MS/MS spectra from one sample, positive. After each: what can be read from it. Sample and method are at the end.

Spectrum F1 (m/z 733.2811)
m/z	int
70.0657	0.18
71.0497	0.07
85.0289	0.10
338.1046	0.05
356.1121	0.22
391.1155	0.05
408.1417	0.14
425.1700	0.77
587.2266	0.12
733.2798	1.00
Candidate ion formulas, none certain: C35H45N2O15+, score 0.25. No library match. Observed at 6.1 min.

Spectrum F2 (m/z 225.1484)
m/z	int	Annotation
81.0704	0.65	C6H9+ loss of C7H12O3
95.0857	0.89	C7H11+ loss of C6H10O3
107.0857	1.00	C8H11+ loss of C5H10O3
123.0805	0.56	C8H11O+ loss of C5H10O2
126.0676	0.67
135.0804	0.71	C9H11O+ loss of C4H10O2
149.0960	0.61	C10H13O+ loss of C3H8O2
163.0746	0.62	C10H11O2+ loss of C3H10O
201.9730	0.90
207.1376	0.82	C13H19O2+ loss of H2O
Ion C13H21O3+, likely [M+H]+ of C13H20O3; structure open. Observed at 6.4 min.

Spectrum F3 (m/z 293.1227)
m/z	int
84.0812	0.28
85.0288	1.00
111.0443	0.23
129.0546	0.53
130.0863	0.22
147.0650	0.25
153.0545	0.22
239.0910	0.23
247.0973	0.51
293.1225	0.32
Losses from the precursor: 3 H2O to 239.0910, C6H10O4 to 147.0650. Small ions: 147.0650 C6H11O4+, 130.0863 C6H12NO2+, 129.0546 C6H9O3+, 111.0443 C6H7O2+, 85.0288 C4H5O2+, 84.0812 C5H10N+. Formula: undetermined. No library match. Observed at 6.8 min.

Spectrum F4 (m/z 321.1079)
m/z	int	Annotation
130.0651	0.49	C9H8N+ loss of C6H9NO6
132.0806	0.08	C9H10N+ loss of C6H7NO6
159.0913	0.17	C10H11N2+ loss of C5H6O6
188.0702	0.34	C11H10NO2+ loss of C4H7NO4
239.0818	0.06	C14H11N2O2+ loss of CH6O4
257.0915	0.17	C14H13N2O3+ loss of CH2O2 + H2O
275.1021	1.00	C14H15N2O4+ loss of CH2O2
285.0869	0.16	C15H13N2O4+ loss of 2 H2O
303.0969	0.38	C15H15N2O5+ loss of H2O
321.1081	0.33	C15H17N2O6+ (precursor)
Tentatively O=C(CC(O)C(=O)O)NC(Cc1c[nH]c2ccccc12)C(=O)O or a related isomer (C15H16N2O6, [M+H]+). Observed at 6.9 min.
Possible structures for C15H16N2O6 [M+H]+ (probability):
O=C(O)CC(O)C(=O)NC(Cc1c[nH]c2ccccc12)C(=O)O (in silico), p=0.09
O=C(CC(O)C(=O)O)NC(Cc1c[nH]c2ccccc12)C(=O)O, p=0.09
something else, p=0.82

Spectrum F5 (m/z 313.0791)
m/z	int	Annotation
120.0808	1.00	C8H10N+ loss of C6H4NNaO5
166.0861	0.10	C9H12NO2+ loss of C5H2NNaO3
181.0733	0.06	C10H10N2Na+ loss of C4H4O5
227.0789	0.04
269.0892	0.58	C13H14N2NaO3+ loss of CO2
295.1762	0.03
296.1027	0.04
313.0790	0.79	C14H14N2NaO5+ (precursor)
Ion formula probably C14H14N2NaO5+. Another ion of the same compound would help confirm this. Observed at 6.9 min.

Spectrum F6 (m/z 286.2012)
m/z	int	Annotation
227.1275	1.00	C12H19O4+ loss of C3H9N
245.1287	0.03
286.2009	0.92	C15H28NO4+ (precursor)
Ion formula probably C15H28NO4+. Observed at 7.0 min.

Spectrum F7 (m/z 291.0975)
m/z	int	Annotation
130.0651	0.40	C9H8N+ loss of C5H7NO5
147.0437	0.16	C9H7O2+ loss of C5H8N2O3
159.0916	0.16	C10H11N2+ loss of C4H4O5
188.0704	0.33	C11H10NO2+ loss of C3H5NO3
201.1020	0.11	C12H13N2O+ loss of C2H2O4
227.0811	0.35	C13H11N2O2+ loss of CH2O2 + H2O
245.0917	1.00	C13H13N2O3+ loss of CH2O2
273.0852	0.12
273.1024	0.17
291.0973	0.13	C14H15N2O5+ (precursor)
[M+H]+ of C14H14N2O5; best candidate, uncertain: Malonyltryptophan, O=C(O)CC(=O)NC(Cc1c[nH]c2ccccc12)C(=O)O. Class: Carboxylic acids and derivatives. Observed at 7.1 min.
Possible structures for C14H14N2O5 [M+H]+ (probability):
Malonyltryptophan, O=C(O)CC(=O)NC(Cc1c[nH]c2ccccc12)C(=O)O, p=0.65
something else, p=0.35

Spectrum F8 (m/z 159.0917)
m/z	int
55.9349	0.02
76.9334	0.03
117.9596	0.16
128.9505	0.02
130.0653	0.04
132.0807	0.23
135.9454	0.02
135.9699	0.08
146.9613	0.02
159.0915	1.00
Ion formula probably C10H11N2+. This spectrum alone may not be enough to confirm it. Observed at 7.1 min.

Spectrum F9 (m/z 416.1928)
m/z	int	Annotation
67.9263	0.14
70.0655	0.12	C4H8N+
104.0346	0.07	C3H6NO3+
170.0807	0.06	C8H12NO3+
180.0765	0.17	C8H10N3O2+
212.1027	1.00	C9H14N3O3+
301.1171	0.05
319.1281	0.05	C16H19N2O5+ loss of C4H7N3
384.1647	0.08
416.1918	0.86	C20H26N5O5+ (precursor)
Ion formula probably C20H26N5O5+. Observed at 7.6 min.

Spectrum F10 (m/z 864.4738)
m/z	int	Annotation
71.0498	0.06	C4H7O+
85.0288	0.17	C4H5O2+
120.0810	0.04	C8H10N+
122.0965	0.24	C8H12N+
129.0546	0.11	C6H9O3+
147.0652	0.03	C6H11O4+
253.1945	0.07	C19H25+
374.2833	0.04	C27H36N+
846.4626	0.41	C45H68NO14+ loss of H2O
864.4725	1.00	C45H70NO15+ (precursor)
Ion formula probably C45H70NO15+. Observed at 7.7 min.

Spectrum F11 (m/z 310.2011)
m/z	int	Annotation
73.0289	0.12	C3H5O2+
133.1011	0.03
148.0472	0.04
161.0959	0.12	C11H13O+ loss of C6H15NO3
177.0907	0.03
251.1274	1.00	C14H19O4+ loss of C3H9N
310.2009	0.62	C17H28NO4+ (precursor)
Ion C17H28NO4+, likely [M]+ of C17H28NO4; structure open. Observed at 7.8 min.

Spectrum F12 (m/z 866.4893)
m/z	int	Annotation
67.8884	0.13
71.0497	0.06	C4H7O+
85.0288	0.10	C4H5O2+
114.0915	0.08	C6H12NO+
129.0549	0.06	C6H9O3+
251.1803	0.08	C19H23+
394.3094	0.05	C27H40NO+
583.5187	0.03
848.4800	0.23	C45H70NO14+ loss of H2O
866.4889	1.00	C45H72NO15+ (precursor)
Ion formula probably C45H72NO15+. Observed at 7.9 min.

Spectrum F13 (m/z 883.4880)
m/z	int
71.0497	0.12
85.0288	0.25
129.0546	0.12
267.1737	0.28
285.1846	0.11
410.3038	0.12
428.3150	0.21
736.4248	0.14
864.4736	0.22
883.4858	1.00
Small ions: 129.0546 C6H9O3+, 85.0288 C4H5O2+. Formula: undetermined. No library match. Observed at 8.3 min.

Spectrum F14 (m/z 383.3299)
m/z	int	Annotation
69.0702	0.08	C5H9+
81.0701	0.06	C6H9+
99.0807	0.09	C6H11O+
159.1166	0.08	C12H15+
213.1628	0.08
241.1949	0.08	C18H25+ loss of C9H18O
253.1944	0.08	C19H25+ loss of C8H18O
255.2106	0.21	C19H27+ loss of C8H16O
365.3204	0.06	C27H41+ loss of H2O
383.3304	1.00	C27H43O+ (precursor)
Ion formula probably C27H43O+. Observed at 8.3 min.
Possible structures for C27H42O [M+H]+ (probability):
C=C(C)CC=CC(C)C1CCC2C3CC=C4CC(O)CCC4(C)C3CCC12C, p=0.08
CC(C)=CC=CC(C)C1CCC2C3CC=C4CC(O)CCC4(C)C3CCC12C, p=0.05
5,7,22-Cholestatrien-3beta-ol, CC(C)CC=CC(C)C1CCC2C3=CC=C4CC(O)CCC4(C)C3CCC21C, p=0.04
something else, p=0.83

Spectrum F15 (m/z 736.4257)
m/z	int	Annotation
71.0495	0.08	C4H7O+
85.0288	0.11	C4H5O2+
126.1276	0.04	C8H16N+
129.0546	0.10	C6H9O3+
239.1795	0.05	C18H23+
267.1739	0.22	C19H23O+
285.1852	0.06	C19H25O2+
428.3143	0.06
718.4158	0.10	C39H60NO11+ loss of H2O
736.4251	1.00	C39H62NO12+ (precursor)
Ion formula probably C39H62NO12+. Observed at 8.4 min.

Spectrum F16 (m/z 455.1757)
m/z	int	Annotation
71.0496	0.26	C4H7O+
75.0445	0.09	C3H7O2+
85.0288	0.87	C4H5O2+
111.0442	0.12	C6H7O2+
129.0546	0.50	C6H9O3+
147.0650	0.32	C6H11O4+
273.0418	0.20
293.1225	0.19	C12H21O8+ loss of C6H10O5
309.1190	0.16	C12H21O9+ loss of C6H10O4
414.3359	1.00
The ion is C18H31O13+. Observed at 8.4 min.

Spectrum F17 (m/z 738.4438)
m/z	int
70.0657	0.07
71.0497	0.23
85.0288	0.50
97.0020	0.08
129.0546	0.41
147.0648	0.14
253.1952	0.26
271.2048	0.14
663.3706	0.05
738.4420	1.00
Small ions: 129.0546 C6H9O3+, 85.0288 C4H5O2+. Formula: undetermined. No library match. Observed at 9.2 min.

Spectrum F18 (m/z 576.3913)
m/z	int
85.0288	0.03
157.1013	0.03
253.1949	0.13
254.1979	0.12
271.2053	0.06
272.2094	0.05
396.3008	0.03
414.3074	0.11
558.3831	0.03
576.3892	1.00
Small ions: 157.1013 C12H13+, 85.0288 C4H5O2+. Formula: undetermined. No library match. Observed at 9.3 min.

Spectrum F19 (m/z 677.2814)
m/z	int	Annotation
204.0649	0.13	C11H10NO3+
259.1074	0.06	C14H15N2O3+
301.1180	0.75	C16H17N2O4+
309.1222	0.04
319.1284	1.00	C16H19N2O5+
337.1389	0.66	C16H21N2O6+
659.2724	0.08	C35H39N4O9+ loss of H2O
Ion formula probably C35H41N4O10+. Another ion of the same compound would help confirm this. Observed at 9.5 min.

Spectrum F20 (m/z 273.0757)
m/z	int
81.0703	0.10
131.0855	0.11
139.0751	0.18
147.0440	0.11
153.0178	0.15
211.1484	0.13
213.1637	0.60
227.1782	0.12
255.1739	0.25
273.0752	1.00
Ion formula probably C15H13O5+. Observed at 9.7 min.

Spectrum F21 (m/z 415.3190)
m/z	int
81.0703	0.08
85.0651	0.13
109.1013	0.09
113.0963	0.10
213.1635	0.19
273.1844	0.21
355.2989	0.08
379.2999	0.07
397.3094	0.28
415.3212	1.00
Losses from the precursor: H2O to 397.3094, C2H4O2 to 355.2989. Small ions: 113.0963 C7H13O+, 109.1013 C8H13+, 85.0651 C5H9O+, 81.0703 C6H9+. Formula: undetermined. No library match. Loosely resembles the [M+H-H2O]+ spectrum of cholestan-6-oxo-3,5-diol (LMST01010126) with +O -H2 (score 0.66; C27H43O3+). Observed at 9.7 min.

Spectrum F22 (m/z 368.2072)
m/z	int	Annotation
68.0913	0.05
68.0953	0.06
85.0652	0.07	C5H9O+
133.1010	0.05	C10H13+
147.0439	1.00	C9H7O2+
151.1114	0.07	C10H15O+
169.1221	0.15	C10H17O2+ loss of C9H13NO4
187.1329	0.30	C10H19O3+ loss of C9H11NO3
333.1696	0.16	C19H25O5+ loss of H2O + NH3
Ion formula probably C19H30NO6+. Observed at 10.1 min.

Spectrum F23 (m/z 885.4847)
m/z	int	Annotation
71.0496	0.20	C4H7O+
85.0288	0.55	C4H5O2+
129.0546	0.38	C6H9O3+
147.0651	0.09	C6H11O4+
253.1945	0.39	C19H25+
271.2045	0.17
413.3026	0.14
431.3164	0.21	C27H43O4+
705.4191	0.36	C39H61O11+ loss of C6H12O6
723.4304	1.00	C39H63O12+ loss of C6H10O5
Ion C45H73O17+, likely [M+H]+ of C45H72O17; structure open. Class: Steroids and steroid derivatives. Observed at 10.3 min.
Possible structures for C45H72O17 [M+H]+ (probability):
CC1COC2(CC1O)OC1CC3C4CC=C5CC(OC6OC(CO)C(OC7OC(C)C(O)C(O)C7O)C(O)C6OC6OC(C)C(O)C(O)C6O)CCC5(C)C4CCC3(C)C1C2C, p=0.07
Spirostane + 1O, -2H, O-Hex-dHex-dHex, CC1CCC2(OC1O)OC1CC3C4CC=C5CC(OC6OC(CO)C(OC7OC(C)C(O)C(O)C7O)C(O)C6OC6OC(C)C(O)C(O)C6O)CCC5(C)C4CCC3(C)C1C2C, p=0.06
something else, p=0.87

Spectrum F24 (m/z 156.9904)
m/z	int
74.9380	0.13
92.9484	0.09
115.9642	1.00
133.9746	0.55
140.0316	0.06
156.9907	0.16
Reads as inorganic or metal-containing ion. Observed at 11.0 min.

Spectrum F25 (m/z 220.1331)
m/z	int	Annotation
81.0702	0.10	C6H9+ loss of C7H9NO2
86.0606	0.05	C4H8NO+ loss of C9H10O
97.0031	0.08
109.0649	0.36	C7H9O+ loss of C6H9NO
135.0802	0.12	C9H11O+ loss of C4H7NO
138.0549	1.00	C7H8NO2+ loss of C6H10
220.1336	0.31	C13H18NO2+ (precursor)
Ion formula probably C13H18NO2+. This spectrum alone may not be enough to confirm it. Observed at 11.0 min.

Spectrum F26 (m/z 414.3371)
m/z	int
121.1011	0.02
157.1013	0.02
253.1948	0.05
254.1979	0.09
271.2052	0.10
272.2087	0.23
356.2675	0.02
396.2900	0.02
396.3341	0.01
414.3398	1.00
Small ions: 157.1013 C12H13+, 121.1011 C9H13+. Formula: undetermined. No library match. Observed at 11.1 min.

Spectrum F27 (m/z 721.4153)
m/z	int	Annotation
71.0497	0.38	C4H7O+
85.0288	0.70	C4H5O2+
129.0547	0.41	C6H9O3+
147.0651	0.16	C6H11O4+
253.1951	1.00	C19H25+
271.2042	0.27
395.2922	0.10
413.3029	0.09
579.3174	0.30	C31H47O10+ loss of C8H14O2
721.4144	0.54	C39H61O12+ (precursor)
Ion C39H61O12+, likely [M+H]+ of C39H60O12; structure open. Observed at 11.4 min.

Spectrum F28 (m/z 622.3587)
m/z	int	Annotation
267.1740	1.00	C19H23O+
389.2461	0.03
407.2588	0.15
425.2686	0.54	C27H37O4+ loss of C6H15NO6
569.3090	0.07
587.3202	0.38	C33H47O9+ loss of H2O + NH3
Ion C33H52NO10+, likely [M+NH4]+ of C33H48O10; structure open. Observed at 13.7 min.

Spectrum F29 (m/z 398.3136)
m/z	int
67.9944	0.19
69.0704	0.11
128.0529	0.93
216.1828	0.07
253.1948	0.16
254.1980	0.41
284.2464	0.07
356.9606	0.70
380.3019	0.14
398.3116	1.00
The ion is C27H41O2+. The selected precursor is its M+1 isotope peak. Observed at 14.9 min.

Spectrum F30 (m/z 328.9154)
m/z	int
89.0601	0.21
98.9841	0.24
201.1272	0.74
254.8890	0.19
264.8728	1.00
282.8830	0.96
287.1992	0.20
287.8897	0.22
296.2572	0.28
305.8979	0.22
Small ions: 89.0601 C4H9O2+. Formula: undetermined. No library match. Observed at 15.1 min.

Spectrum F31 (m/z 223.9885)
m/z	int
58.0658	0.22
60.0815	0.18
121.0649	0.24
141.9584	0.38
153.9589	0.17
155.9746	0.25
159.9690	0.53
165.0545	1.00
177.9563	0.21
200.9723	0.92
Formula: undetermined. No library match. Observed at 15.1 min.

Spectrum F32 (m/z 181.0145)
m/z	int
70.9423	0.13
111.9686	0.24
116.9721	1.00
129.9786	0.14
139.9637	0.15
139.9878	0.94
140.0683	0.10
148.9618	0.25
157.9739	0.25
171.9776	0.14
Reads as inorganic or metal-containing ion. Observed at 15.3 min.

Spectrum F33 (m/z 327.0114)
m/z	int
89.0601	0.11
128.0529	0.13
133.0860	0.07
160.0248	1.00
Small ions: 89.0601 C4H9O2+. Formula: undetermined. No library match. Observed at 16.0 min.

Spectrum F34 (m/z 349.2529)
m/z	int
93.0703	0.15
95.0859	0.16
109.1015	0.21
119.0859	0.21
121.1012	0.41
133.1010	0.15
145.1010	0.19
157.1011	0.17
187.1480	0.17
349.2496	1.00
Candidate ion formulas, none certain: C25H33O+, score 0.83. Under C25H33O+: fragment formulas: 187.1480 C14H19+, 157.1011 C12H13+, 145.1010 C11H13+, 133.1010 C10H13+, 121.1012 C9H13+, 119.0859 C9H11+, 109.1015 C8H13+, 95.0859 C7H11+, 93.0703 C7H9+. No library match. Observed at 17.2 min.

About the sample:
Source: Solanum pseudoquina
MS platform: Q Exactive Plus
Study design: Herbarium leaf specimens from 15 Solanum species were profiled by untargeted LC-MS/MS. The design is a survey of species chemistry, with no treatment groups.
Preparation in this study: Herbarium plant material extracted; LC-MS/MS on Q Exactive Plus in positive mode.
Material: herbarium plant specimen
Method: positive mode, Q Exactive Plus
Dataset: RFA Herbarium Solanum samples 2018
Repository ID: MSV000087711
